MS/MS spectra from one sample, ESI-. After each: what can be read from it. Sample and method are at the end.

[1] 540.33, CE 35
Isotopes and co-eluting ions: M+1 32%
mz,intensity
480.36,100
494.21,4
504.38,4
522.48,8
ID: Ion formula C25H51NO9P-; adduct and structure open. This scan alone may not settle the call. Observed at 89.3 min.

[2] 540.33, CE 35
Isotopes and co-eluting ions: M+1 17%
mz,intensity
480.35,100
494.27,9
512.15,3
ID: Ion formula C25H51NO9P-; adduct and structure open. This scan alone may not settle the call. Observed at 89.3 min.

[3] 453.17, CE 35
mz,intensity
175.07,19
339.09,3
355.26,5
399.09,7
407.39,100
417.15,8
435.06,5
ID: Ion formula probably C23H30ClO7-. Another ion of the same compound would help confirm this. The spectrum may be mixed. Observed at 89.4 min.

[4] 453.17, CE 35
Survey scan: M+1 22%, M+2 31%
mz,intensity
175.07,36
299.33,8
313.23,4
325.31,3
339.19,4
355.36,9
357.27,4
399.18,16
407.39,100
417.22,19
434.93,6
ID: Ion formula probably C23H30ClO7-. Another ion of the same compound would help confirm this. Observed at 89.4 min.

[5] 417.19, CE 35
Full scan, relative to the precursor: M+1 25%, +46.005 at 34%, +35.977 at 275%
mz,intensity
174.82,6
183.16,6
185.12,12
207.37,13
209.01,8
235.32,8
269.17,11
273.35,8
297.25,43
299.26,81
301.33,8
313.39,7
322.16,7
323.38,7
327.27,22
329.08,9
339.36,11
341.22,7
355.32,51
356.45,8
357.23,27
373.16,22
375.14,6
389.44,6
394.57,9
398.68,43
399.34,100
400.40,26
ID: Ion formula probably C23H29O7-. This scan alone may not settle the call. Observed at 89.5 min.

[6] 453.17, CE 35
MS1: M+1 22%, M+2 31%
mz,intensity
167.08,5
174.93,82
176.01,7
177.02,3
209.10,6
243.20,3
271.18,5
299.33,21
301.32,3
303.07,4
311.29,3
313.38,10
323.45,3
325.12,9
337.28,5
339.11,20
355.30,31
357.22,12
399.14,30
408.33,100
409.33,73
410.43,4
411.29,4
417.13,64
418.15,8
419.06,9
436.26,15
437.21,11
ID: Ion formula probably C23H30ClO7-. Another ion of the same compound would help confirm this. Observed at 89.5 min.

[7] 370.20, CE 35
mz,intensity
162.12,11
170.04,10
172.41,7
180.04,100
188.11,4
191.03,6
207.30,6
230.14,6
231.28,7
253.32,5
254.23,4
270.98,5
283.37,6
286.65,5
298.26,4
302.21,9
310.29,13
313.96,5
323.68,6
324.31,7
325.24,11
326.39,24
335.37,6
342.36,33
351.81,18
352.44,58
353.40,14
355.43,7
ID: Ion formula probably C22H28NO4-. This scan alone may not settle the call. Observed at 89.5 min.

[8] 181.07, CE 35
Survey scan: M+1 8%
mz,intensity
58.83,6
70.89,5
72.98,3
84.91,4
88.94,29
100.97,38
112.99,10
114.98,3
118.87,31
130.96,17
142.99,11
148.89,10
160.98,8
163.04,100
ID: Ion formula C6H13O6-; adduct and structure open. This scan alone may not settle the call. Observed at 89.5 min.

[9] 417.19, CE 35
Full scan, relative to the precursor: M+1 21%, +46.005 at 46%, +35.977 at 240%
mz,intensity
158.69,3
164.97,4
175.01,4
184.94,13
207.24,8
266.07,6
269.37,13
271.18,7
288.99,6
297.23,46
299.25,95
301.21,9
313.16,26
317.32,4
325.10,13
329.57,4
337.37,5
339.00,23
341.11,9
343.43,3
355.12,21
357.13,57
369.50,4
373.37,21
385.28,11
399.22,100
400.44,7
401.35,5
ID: Ion formula probably C23H29O7-. This scan alone may not settle the call. Observed at 89.5 min.

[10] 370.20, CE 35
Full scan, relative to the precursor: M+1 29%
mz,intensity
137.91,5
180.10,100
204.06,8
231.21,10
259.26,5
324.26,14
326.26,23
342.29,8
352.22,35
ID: Ion formula probably C22H28NO4-. This scan alone may not settle the call. Observed at 89.6 min.

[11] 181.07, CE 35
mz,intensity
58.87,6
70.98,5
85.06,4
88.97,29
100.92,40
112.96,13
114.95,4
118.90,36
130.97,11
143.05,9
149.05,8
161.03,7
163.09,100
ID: Ion formula C6H13O6-; adduct and structure open. This scan alone may not settle the call. Observed at 89.7 min.

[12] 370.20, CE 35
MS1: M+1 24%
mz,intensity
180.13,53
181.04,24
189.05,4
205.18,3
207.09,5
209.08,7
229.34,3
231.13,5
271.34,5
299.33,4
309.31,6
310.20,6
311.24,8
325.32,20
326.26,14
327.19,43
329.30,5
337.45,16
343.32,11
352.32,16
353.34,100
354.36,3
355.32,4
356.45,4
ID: Ion formula probably C22H28NO4-. This scan alone may not settle the call. Observed at 89.7 min.

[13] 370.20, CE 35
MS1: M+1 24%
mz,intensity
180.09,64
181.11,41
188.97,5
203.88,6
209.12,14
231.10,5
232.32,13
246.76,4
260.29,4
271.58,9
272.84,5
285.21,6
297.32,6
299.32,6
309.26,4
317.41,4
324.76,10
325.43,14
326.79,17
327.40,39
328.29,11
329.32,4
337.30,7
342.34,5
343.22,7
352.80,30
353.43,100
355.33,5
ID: Ion formula probably C22H28NO4-. This scan alone may not settle the call. Observed at 89.8 min.

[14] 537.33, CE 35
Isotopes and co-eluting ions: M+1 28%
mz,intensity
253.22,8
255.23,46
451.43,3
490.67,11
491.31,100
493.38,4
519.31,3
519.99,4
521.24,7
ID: Ion formula probably C26H49O11-. This scan alone may not settle the call. Observed at 89.8 min.

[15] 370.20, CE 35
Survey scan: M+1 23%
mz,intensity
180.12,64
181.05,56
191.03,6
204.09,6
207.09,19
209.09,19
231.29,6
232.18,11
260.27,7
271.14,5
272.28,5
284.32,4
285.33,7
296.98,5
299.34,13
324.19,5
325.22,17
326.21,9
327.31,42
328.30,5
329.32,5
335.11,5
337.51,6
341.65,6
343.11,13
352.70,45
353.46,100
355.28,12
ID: Ion formula probably C22H28NO4-. This scan alone may not settle the call. Observed at 89.8 min.

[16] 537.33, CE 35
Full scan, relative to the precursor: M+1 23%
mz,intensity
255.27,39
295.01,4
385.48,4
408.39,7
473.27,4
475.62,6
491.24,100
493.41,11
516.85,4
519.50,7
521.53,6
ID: Ion formula probably C26H49O11-. This scan alone may not settle the call. Observed at 89.9 min.

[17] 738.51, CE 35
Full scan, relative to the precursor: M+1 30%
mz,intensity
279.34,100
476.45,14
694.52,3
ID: Ion formula probably C41H73NO8P-. This scan alone may not settle the call. Observed at 89.9 min.

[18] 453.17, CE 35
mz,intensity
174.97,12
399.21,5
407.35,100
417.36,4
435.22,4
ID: Ion formula probably C23H30ClO7-. This scan alone may not settle the call. The spectrum may be mixed. Observed at 89.9 min.

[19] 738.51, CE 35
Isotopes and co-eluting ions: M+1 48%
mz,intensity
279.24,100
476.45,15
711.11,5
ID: Ion formula probably C41H73NO8P-. This scan alone may not settle the call. Observed at 90.0 min.

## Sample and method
Listed for the study as a whole: Petroselinum crispum, blank sample
Mass spectrometer: LTQ-FT (Thermo Fisher Scientific)
This injection: treatment: cultivation shelf grown; cultivar: Paramount; organism: Petroselinum crispum; tissue: root
Study: LC-MS analysis of parsley
Accession: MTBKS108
